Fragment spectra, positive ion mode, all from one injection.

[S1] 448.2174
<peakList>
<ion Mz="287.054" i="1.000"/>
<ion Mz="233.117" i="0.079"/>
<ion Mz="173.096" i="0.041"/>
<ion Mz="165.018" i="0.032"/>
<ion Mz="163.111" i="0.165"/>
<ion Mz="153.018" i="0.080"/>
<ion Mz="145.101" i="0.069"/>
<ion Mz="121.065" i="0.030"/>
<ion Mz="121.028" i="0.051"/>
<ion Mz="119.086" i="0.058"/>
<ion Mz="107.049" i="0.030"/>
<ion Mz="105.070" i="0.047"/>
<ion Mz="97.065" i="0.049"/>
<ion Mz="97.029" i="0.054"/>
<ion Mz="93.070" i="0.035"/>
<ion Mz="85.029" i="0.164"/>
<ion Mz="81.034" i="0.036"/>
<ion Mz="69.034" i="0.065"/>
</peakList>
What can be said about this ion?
C20H34NO10+; most likely C20H30O10 as [M+NH4]+. No structure assigned. Some main peaks are unassigned, so the spectrum may be mixed. Energy setting: 27.5.

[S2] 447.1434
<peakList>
<ion Mz="309.075" i="0.020"/>
<ion Mz="295.059" i="0.029"/>
<ion Mz="283.060" i="1.000" assignment="C16H11O5+ loss of C10H12O2"/>
<ion Mz="265.049" i="0.203" assignment="C16H9O4+ loss of C10H14O3"/>
<ion Mz="255.064" i="0.025"/>
<ion Mz="241.049" i="0.030"/>
<ion Mz="237.054" i="0.058" assignment="C15H9O3+"/>
<ion Mz="191.034" i="0.032"/>
<ion Mz="181.013" i="0.062" assignment="C8H5O5+"/>
<ion Mz="137.060" i="0.024"/>
<ion Mz="121.028" i="0.023"/>
<ion Mz="107.050" i="0.038"/>
<ion Mz="92.998" i="0.024"/>
</peakList>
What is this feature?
Tentative composition C26H23O7+. Energy setting: 27.5.
Possible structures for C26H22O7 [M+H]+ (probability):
  CC(C)Oc1ccc2c(c1)C(c1ccc(O)cc1)=C(C(=O)O)C(c1ccc3c(c1)OCO3)O2 (0.13)
  not listed (0.87)

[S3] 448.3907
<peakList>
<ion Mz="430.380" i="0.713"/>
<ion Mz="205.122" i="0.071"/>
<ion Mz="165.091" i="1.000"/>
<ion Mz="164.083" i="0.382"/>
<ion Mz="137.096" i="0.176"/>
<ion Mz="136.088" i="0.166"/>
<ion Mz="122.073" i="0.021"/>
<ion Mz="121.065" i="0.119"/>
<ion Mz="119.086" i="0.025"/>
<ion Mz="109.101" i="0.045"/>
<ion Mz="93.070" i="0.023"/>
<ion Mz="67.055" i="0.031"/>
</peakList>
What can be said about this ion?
Ranked ion formulas (unconfirmed): C27H50N3O2+ 0.75. The first would be C27H49N3O2 as [M+H]+. Assuming C27H50N3O2+: fragment formulas: 430.380 C27H48N3O+, 205.122 C13H17O2+, 165.091 C10H13O2+, 137.096 C9H13O+, 121.065 C8H9O+, 109.101 C8H13+. Losses from the precursor: H2O to 430.380. Energy setting: 27.5.

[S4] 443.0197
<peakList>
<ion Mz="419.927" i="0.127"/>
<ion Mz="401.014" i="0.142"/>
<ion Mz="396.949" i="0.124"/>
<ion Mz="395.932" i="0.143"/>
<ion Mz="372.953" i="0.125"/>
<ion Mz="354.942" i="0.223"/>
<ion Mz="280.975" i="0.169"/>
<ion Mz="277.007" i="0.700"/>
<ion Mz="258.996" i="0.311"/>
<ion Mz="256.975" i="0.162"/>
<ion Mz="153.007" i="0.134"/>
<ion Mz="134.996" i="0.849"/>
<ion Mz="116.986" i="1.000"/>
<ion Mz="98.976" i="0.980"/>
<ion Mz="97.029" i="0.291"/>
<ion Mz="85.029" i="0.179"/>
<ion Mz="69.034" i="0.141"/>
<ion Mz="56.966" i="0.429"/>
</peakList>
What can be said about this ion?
By mass alone: 97.029 C5H5O2+, 85.029 C4H5O2+, 69.034 C4H5O+. Energy setting: 27.5.

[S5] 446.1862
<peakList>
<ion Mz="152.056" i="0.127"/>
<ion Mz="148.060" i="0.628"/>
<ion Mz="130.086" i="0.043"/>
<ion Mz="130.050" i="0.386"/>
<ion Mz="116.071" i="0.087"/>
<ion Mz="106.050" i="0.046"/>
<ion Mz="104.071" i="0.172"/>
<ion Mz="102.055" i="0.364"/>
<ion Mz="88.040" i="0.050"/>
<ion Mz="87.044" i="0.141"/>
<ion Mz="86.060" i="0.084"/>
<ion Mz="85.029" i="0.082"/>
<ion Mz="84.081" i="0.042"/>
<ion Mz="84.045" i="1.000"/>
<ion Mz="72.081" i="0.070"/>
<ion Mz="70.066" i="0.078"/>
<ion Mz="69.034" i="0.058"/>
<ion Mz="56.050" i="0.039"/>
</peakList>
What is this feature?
By mass alone: 130.050 C5H8NO3+, 116.071 C5H10NO2+, 104.071 C4H10NO2+, 102.055 C4H8NO2+, 87.044 C4H7O2+, 86.060 C4H8NO+, 85.029 C4H5O2+, 84.045 C4H6NO+, 72.081 C4H10N+, 70.066 C4H8N+, 69.034 C4H5O+. Energy setting: 27.5.

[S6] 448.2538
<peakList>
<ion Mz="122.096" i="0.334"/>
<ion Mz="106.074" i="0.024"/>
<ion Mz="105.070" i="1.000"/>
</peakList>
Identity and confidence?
By mass alone: 122.096 C8H12N+, 105.070 C8H9+. Energy setting: 27.5.

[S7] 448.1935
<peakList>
<ion Mz="448.193" i="0.810" assignment="precursor"/>
<ion Mz="406.171" i="0.152" assignment="C18H24N5O6+ loss of CH2N2"/>
<ion Mz="302.124" i="0.405" assignment="C14H16N5O3+ loss of C5H10N2O3"/>
<ion Mz="301.140" i="0.063"/>
<ion Mz="284.113" i="0.088"/>
<ion Mz="259.118" i="1.000"/>
<ion Mz="257.102" i="0.079"/>
<ion Mz="242.092" i="0.058" assignment="C13H12N3O2+"/>
<ion Mz="232.107" i="0.066"/>
<ion Mz="230.092" i="0.144" assignment="C12H12N3O2+"/>
<ion Mz="216.113" i="0.046" assignment="C12H14N3O+"/>
<ion Mz="202.097" i="0.250" assignment="C11H12N3O+"/>
<ion Mz="151.061" i="0.148"/>
<ion Mz="134.060" i="0.149" assignment="C8H8NO+"/>
<ion Mz="132.044" i="0.326" assignment="C8H6NO+"/>
<ion Mz="126.066" i="0.155" assignment="C5H8N3O+"/>
<ion Mz="120.044" i="0.227" assignment="C7H6NO+"/>
<ion Mz="111.055" i="0.085" assignment="C5H7N2O+"/>
</peakList>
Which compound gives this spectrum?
[M+H]+ of C19H25N7O6; best candidate, uncertain: NC1=NC2NCC(CNc3ccc(C(=O)NC(CCC(=O)O)C(=O)O)cc3)NC2C(=O)N1. Class: Carboxylic acids and derivatives. Energy setting: 27.5.
Possible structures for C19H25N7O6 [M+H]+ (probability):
  NC1=NC2NCC(CNc3ccc(C(=O)NC(CCC(=O)O)C(=O)O)cc3)NC2C(=O)N1 (0.57)
  not listed (0.43)

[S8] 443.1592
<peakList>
<ion Mz="443.158" i="0.498" assignment="precursor"/>
<ion Mz="281.106" i="0.374"/>
<ion Mz="165.077" i="0.033"/>
<ion Mz="160.043" i="0.023"/>
<ion Mz="144.102" i="0.024"/>
<ion Mz="139.095" i="0.024"/>
<ion Mz="138.091" i="0.082" assignment="C8H12NO+"/>
<ion Mz="123.079" i="1.000" assignment="C6H9N3+•"/>
<ion Mz="122.071" i="0.862" assignment="C6H8N3+"/>
<ion Mz="121.065" i="0.316" assignment="C8H9O+"/>
<ion Mz="85.029" i="0.043" assignment="C4H5O2+"/>
<ion Mz="82.053" i="0.088"/>
<ion Mz="81.045" i="0.191" assignment="C4H5N2+"/>
<ion Mz="69.034" i="0.025"/>
<ion Mz="55.042" i="0.033"/>
<ion Mz="54.035" i="0.024"/>
</peakList>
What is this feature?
Tentative composition C18H27N4O7S+. Energy setting: 27.5.
Possible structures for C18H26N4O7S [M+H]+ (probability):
  Cc1ncc(Cn2c(C)c(CCOC3OC(CO)C(O)C(O)C3O)sc2=O)c(N)n1 (in silico) (0.17)
  not listed (0.83)

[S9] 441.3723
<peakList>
<ion Mz="441.375" i="0.919" assignment="precursor"/>
<ion Mz="423.440" i="0.214"/>
<ion Mz="227.030" i="0.158"/>
<ion Mz="161.133" i="0.177" assignment="C12H17+"/>
<ion Mz="135.117" i="0.237" assignment="C10H15+"/>
<ion Mz="133.101" i="0.242" assignment="C10H13+"/>
<ion Mz="121.101" i="0.324" assignment="C9H13+"/>
<ion Mz="119.085" i="0.262" assignment="C9H11+"/>
<ion Mz="109.101" i="0.772" assignment="C8H13+"/>
<ion Mz="107.086" i="0.720" assignment="C8H11+"/>
<ion Mz="105.070" i="0.152" assignment="C8H9+"/>
<ion Mz="95.086" i="1.000" assignment="C7H11+"/>
<ion Mz="92.087" i="0.151"/>
<ion Mz="81.070" i="0.547" assignment="C6H9+"/>
<ion Mz="72.045" i="0.814"/>
<ion Mz="69.070" i="0.327" assignment="C5H9+"/>
<ion Mz="67.055" i="0.205" assignment="C5H7+"/>
<ion Mz="55.055" i="0.189" assignment="C4H7+"/>
</peakList>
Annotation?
C30H49O2+; most likely C30H48O2 as [M+H]+. No structure assigned. Class: Prenol lipids. Energy setting: 27.5.

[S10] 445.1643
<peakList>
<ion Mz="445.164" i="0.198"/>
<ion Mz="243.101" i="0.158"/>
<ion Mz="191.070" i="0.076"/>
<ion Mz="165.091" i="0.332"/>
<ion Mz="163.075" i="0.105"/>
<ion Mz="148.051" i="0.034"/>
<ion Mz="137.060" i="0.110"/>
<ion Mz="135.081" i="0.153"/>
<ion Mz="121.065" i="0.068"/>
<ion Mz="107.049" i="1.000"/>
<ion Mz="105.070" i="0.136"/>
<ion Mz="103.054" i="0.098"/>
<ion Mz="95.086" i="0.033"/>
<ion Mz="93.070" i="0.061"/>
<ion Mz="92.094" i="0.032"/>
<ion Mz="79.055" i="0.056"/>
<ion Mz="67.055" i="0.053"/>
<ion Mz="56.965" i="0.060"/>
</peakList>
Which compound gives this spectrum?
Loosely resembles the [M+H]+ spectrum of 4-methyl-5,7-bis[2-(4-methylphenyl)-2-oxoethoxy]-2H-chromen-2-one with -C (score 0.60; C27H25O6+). Ranked ion formulas (unconfirmed): C27H25O6+ 0.69. Assuming C27H25O6+: fragments: 243.101 C15H15O3+, 191.070 C11H11O3+, 165.091 C10H13O2+, 163.075 C10H11O2+, 137.060 C8H9O2+, 135.081 C9H11O+, 121.065 C8H9O+, 107.049 C7H7O+, 105.070 C8H9+, 103.054 C8H7+, 93.070 C7H9+, 79.055 C6H7+, 67.055 C5H7+. Energy setting: 27.5.

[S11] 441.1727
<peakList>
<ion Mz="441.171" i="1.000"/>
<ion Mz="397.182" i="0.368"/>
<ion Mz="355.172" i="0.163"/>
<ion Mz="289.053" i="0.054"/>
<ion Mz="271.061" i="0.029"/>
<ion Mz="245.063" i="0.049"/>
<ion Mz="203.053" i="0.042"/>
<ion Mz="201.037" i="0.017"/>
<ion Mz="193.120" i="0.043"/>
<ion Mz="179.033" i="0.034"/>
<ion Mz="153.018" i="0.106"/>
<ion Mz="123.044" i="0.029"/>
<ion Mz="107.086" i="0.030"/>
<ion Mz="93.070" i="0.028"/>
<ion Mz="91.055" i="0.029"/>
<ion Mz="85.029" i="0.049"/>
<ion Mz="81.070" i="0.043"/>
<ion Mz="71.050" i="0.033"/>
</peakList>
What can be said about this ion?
Ranked ion formulas (unconfirmed): C25H29O5S+ 0.41; C19H30NaO10+ 0.21. Losses from the precursor: CO2 to 397.182, C3H2O3 to 355.172. By mass alone: 107.086 C8H11+, 93.070 C7H9+, 91.055 C7H7+, 85.029 C4H5O2+, 81.070 C6H9+, 71.050 C4H7O+. Energy setting: 27.5.

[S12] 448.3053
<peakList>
<ion Mz="448.305" i="0.872" assignment="precursor"/>
<ion Mz="256.263" i="0.531" assignment="C16H34NO+ loss of C10H8O4"/>
<ion Mz="219.065" i="1.000" assignment="C12H11O4+"/>
<ion Mz="191.070" i="0.056" assignment="C11H11O3+"/>
<ion Mz="180.042" i="0.121" assignment="C9H8O4+•"/>
<ion Mz="175.039" i="0.787" assignment="C10H7O3+"/>
<ion Mz="148.052" i="0.057"/>
<ion Mz="147.044" i="0.454" assignment="C9H7O2+"/>
<ion Mz="136.016" i="0.095"/>
<ion Mz="132.020" i="0.163"/>
<ion Mz="107.086" i="0.047" assignment="C8H11+"/>
<ion Mz="102.092" i="0.214" assignment="C5H12NO+"/>
<ion Mz="91.054" i="0.066" assignment="C7H7+"/>
<ion Mz="88.076" i="0.271" assignment="C4H10NO+"/>
<ion Mz="81.070" i="0.053" assignment="C6H9+"/>
<ion Mz="70.066" i="0.211" assignment="C4H8N+"/>
<ion Mz="57.071" i="0.112" assignment="C4H9+"/>
<ion Mz="55.055" i="0.045" assignment="C4H7+"/>
</peakList>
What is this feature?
Tentative composition C26H42NO5+. Energy setting: 27.5.

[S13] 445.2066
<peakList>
<ion Mz="265.143" i="1.000" assignment="C15H21O4+ loss of C6H12O6"/>
<ion Mz="247.132" i="0.271" assignment="C15H19O3+ loss of C6H14O7"/>
<ion Mz="203.107" i="0.156" assignment="C13H15O2+"/>
<ion Mz="187.111" i="0.161" assignment="C13H15O+"/>
<ion Mz="175.075" i="0.243" assignment="C11H11O2+"/>
<ion Mz="161.096" i="0.141" assignment="C11H13O+"/>
<ion Mz="159.117" i="0.159" assignment="C12H15+"/>
<ion Mz="159.080" i="0.163" assignment="C11H11O+"/>
<ion Mz="147.080" i="0.176" assignment="C10H11O+"/>
<ion Mz="135.080" i="0.246" assignment="C9H11O+"/>
<ion Mz="131.085" i="0.171" assignment="C10H11+"/>
<ion Mz="121.065" i="0.166" assignment="C8H9O+"/>
<ion Mz="119.086" i="0.380" assignment="C9H11+"/>
<ion Mz="105.070" i="0.251" assignment="C8H9+"/>
<ion Mz="95.050" i="0.199" assignment="C6H7O+"/>
<ion Mz="93.070" i="0.151" assignment="C7H9+"/>
<ion Mz="91.055" i="0.138" assignment="C7H7+"/>
<ion Mz="69.034" i="0.154" assignment="C4H5O+"/>
</peakList>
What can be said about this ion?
[M+H]+ of C21H32O10; a weak lead is dihydrophaseic acid 4-O-glucoside, CC(C=CC1(O)C2(C)COC1(C)CC(OC1OC(CO)C(O)C(O)C1O)C2)=CC(=O)O or something close to it. Class: Prenol lipids. Energy setting: 27.5.
Possible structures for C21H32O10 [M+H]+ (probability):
  dihydrophaseic acid 4-O-glucoside, CC(C=CC1(O)C2(C)COC1(C)CC(OC1OC(CO)C(O)C(O)C1O)C2)=CC(=O)O (0.37)
  not listed (0.63)

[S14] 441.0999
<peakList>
<ion Mz="261.036" i="0.164" assignment="C6H14O9P+ loss of C6H12O6"/>
<ion Mz="225.015" i="0.063" assignment="C6H10O7P+"/>
<ion Mz="163.060" i="0.065" assignment="C6H11O5+"/>
<ion Mz="153.018" i="0.050" assignment="C7H5O4+"/>
<ion Mz="145.049" i="0.190" assignment="C6H9O4+"/>
<ion Mz="130.087" i="0.047"/>
<ion Mz="127.039" i="0.304" assignment="C6H7O3+"/>
<ion Mz="109.029" i="0.103" assignment="C6H5O2+"/>
<ion Mz="99.044" i="0.043" assignment="C5H7O2+"/>
<ion Mz="98.984" i="1.000" assignment="H4O4P+"/>
<ion Mz="97.029" i="0.290" assignment="C5H5O2+"/>
<ion Mz="85.029" i="0.702" assignment="C4H5O2+"/>
<ion Mz="81.034" i="0.060" assignment="C5H5O+"/>
<ion Mz="73.029" i="0.045" assignment="C3H5O2+"/>
<ion Mz="72.081" i="0.066"/>
<ion Mz="69.034" i="0.166" assignment="C4H5O+"/>
<ion Mz="61.029" i="0.057" assignment="C2H5O2+"/>
<ion Mz="57.034" i="0.055" assignment="C3H5O+"/>
</peakList>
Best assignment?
C12H26O15P+; most likely C12H25O15P as [M+H]+. No structure assigned. Energy setting: 27.5.

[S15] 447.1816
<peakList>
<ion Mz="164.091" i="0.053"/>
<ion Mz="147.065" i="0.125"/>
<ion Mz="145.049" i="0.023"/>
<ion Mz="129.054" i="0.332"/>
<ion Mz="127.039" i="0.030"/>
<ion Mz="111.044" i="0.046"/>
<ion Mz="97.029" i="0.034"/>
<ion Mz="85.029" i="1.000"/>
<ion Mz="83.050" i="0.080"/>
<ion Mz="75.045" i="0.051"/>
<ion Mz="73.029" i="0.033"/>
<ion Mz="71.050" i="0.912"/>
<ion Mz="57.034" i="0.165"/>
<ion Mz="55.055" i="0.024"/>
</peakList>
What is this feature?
Ranked ion formulas (unconfirmed): C15H31N2O13+ 0.70; C27H27O6+ 0.10. Assuming C15H31N2O13+: fragment formulas: 164.091 C6H14NO4+, 147.065 C6H11O4+, 129.054 C6H9O3+, 111.044 C6H7O2+, 85.029 C4H5O2+, 83.050 C5H7O+, 75.045 C3H7O2+, 71.050 C4H7O+, 57.034 C3H5O+. Energy setting: 27.5.

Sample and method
Study organism: Cercis glabra
MS platform: Q Exactive
Dataset: Reference metabolome of Cercis glabra, several tissues, redundant spectra removed
